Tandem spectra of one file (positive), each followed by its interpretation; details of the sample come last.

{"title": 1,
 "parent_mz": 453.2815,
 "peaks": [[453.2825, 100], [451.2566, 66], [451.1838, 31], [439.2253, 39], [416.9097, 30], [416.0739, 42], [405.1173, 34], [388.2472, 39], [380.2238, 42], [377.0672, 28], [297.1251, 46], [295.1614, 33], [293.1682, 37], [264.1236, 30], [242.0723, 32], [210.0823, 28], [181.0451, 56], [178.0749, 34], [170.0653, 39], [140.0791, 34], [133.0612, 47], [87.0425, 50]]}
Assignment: By mass alone: 87.0425 C4H7O2+. Elutes at 3.5 min.

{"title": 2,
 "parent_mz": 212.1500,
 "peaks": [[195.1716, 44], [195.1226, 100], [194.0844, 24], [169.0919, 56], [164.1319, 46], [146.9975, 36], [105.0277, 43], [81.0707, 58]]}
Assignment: Precursor loses NH3 to 195.1226. Elutes at 3.7 min.

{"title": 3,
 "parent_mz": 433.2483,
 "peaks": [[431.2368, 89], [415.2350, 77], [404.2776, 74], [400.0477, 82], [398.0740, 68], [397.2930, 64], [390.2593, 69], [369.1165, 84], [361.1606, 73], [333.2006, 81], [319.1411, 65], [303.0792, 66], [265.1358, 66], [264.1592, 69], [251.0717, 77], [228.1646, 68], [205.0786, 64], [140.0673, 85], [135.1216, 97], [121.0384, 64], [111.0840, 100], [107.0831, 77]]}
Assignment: Precursor loses H2O to 415.2350. Elutes at 4.1 min.

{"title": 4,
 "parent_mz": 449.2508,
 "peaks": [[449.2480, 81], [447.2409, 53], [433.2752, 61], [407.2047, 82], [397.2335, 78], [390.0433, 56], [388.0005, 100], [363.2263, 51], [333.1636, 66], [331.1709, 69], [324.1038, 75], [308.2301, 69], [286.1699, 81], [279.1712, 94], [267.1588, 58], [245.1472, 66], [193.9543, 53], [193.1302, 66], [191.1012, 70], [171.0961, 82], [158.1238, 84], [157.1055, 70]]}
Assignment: Precursor loses C3H6 to 407.2047, C2H8NO4P to 308.2301. Elutes at 4.6 min.

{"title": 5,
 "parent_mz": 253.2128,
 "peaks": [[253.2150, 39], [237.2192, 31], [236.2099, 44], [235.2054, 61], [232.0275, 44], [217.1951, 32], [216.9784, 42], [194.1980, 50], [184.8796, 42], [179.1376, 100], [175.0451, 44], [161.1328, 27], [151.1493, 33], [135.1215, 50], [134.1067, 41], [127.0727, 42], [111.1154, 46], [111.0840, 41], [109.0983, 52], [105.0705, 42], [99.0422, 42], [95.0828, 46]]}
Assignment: By mass alone: 111.1154 C8H15+. Elutes at 6.0 min.

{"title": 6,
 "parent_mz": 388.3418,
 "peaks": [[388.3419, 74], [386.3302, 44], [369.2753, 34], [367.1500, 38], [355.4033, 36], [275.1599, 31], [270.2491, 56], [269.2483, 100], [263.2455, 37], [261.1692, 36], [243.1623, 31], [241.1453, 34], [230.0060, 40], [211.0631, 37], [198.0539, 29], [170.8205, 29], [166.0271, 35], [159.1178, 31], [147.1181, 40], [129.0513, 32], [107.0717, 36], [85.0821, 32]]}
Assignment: Best ion formula, uncertain: C22H46NO4+. A better scan would help confirm this. Some main peaks are unassigned, so the spectrum may be mixed. Elutes at 6.0 min.

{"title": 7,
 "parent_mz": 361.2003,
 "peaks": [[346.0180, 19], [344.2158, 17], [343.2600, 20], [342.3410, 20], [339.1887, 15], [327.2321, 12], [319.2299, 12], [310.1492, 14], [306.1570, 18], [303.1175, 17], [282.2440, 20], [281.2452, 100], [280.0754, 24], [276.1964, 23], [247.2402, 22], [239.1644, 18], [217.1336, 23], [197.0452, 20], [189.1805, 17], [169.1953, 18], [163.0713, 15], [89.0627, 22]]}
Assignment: Precursor loses SO3 to 281.2452. By mass alone: 169.1953 C12H25+. Elutes at 6.7 min.

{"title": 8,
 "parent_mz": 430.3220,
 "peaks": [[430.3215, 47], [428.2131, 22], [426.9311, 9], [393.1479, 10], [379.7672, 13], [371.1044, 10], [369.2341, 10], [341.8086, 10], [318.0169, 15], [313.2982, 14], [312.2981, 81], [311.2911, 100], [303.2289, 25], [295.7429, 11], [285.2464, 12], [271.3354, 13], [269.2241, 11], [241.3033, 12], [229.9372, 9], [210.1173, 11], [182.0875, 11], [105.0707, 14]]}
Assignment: By mass alone: 105.0707 C8H9+. Elutes at 6.9 min.

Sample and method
Sample origin: Homo sapiens
Mass spectrometer: maXis
Study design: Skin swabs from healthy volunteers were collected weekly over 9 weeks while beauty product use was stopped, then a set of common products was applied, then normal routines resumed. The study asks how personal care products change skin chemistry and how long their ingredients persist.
Treatment: personal products resumed
Clinical group: healthy
Method: C18 positive ESI, maXis Q-TOF
Material: skin swab, Arm
Time: week 8.5
Dataset: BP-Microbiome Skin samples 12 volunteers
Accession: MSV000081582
